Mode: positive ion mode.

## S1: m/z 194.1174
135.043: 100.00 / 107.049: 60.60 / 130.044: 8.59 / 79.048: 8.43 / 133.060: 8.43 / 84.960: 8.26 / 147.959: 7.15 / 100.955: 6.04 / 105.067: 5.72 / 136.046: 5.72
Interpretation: Ion formula C11H16NO2+; adduct and structure open. A better scan would help confirm this. Retention time: 286 s.

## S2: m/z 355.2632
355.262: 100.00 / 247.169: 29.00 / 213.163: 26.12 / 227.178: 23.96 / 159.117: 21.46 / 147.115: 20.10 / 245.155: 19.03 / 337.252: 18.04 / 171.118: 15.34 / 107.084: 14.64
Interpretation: Ion formula C24H35O2+; adduct and structure open. Retention time: 287 s.

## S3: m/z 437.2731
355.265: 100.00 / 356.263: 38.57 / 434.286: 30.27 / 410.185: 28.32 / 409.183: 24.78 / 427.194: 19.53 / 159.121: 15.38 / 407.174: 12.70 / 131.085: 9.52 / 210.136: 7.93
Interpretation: Tentative composition C25H41O4S+. A better scan would help confirm this. Some main peaks are unassigned, so the spectrum may be mixed. Retention time: 293 s.

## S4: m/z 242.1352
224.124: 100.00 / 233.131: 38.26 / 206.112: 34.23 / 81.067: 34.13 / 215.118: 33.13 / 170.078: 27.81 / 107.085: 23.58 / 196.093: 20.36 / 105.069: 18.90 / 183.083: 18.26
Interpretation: Mass differences fit H2O to 224.124, C2H6O to 196.093. No formula scored well. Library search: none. Retention time: 293 s.

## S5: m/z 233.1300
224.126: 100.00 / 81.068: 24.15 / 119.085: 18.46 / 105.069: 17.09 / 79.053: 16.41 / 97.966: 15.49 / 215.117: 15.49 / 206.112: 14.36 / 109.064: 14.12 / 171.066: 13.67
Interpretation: Small ions: 119.085 C9H11+. No formula scored well. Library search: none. Retention time: 294 s.

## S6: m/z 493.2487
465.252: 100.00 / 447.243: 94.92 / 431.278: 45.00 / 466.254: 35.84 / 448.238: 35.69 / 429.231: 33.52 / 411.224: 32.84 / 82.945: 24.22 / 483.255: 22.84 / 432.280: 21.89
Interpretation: Mass differences fit CO to 465.252, CH2O2 to 447.243, CH2O2 + H2O to 429.231. No formula scored well. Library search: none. Retention time: 294 s.

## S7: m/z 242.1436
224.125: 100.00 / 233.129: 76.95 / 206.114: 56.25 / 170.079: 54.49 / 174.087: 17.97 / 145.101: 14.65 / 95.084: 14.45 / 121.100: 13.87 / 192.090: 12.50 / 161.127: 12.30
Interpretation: No formula scored well. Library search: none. Retention time: 295 s.

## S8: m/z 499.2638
453.261: 100.00 "C26H38NaO5+" / 454.266: 44.63 / 471.271: 18.31 "C26H40NaO6+" / 465.248: 7.07 / 355.258: 6.35 / 456.263: 6.35 / 279.125: 5.31 / 451.894: 5.20 / 485.265: 5.20 / 431.286: 4.79
Interpretation: Tentative composition C27H40NaO7+. A better scan would help confirm this. (p = 0.81). Retention time: 296 s.

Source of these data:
Organism or sample type: Peptoniphilus sp. oral taxon 836
Instrument: maXis
Sample: time: 72 h anaerobic incubation; extract: methanol; medium: reinforced clostridial medium with bile salts; method: polar C18 reverse phase, positive ESI, maXis Q-ToF; strain: Peptoniphilus sp. F0141; material: bacterial culture
Data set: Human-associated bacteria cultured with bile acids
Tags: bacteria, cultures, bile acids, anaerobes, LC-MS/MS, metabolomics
